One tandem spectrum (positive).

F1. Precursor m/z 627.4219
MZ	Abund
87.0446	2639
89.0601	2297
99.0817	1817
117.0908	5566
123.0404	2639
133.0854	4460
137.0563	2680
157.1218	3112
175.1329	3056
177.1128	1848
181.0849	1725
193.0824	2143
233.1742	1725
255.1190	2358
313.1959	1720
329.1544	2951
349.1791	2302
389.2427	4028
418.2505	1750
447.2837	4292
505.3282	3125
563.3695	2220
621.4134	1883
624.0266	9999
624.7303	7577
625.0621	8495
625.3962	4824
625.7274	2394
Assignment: Fragments with one fitting formula: 99.0817 C6H11O+, 89.0601 C4H9O2+, 87.0446 C4H7O2+. Often a marker: 89.0601 (polyethylene glycol unit); isomers are possible. RT 9.0 min.

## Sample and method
Organism: Mus musculus
Mass spectrometer: maXis
Preparation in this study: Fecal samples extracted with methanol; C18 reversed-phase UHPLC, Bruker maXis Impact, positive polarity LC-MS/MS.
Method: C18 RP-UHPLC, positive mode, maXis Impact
Extract: methanol
Material: feces
Project: SEED Mouse Fecal
Tags: mouse, fecal, SEED
Accession: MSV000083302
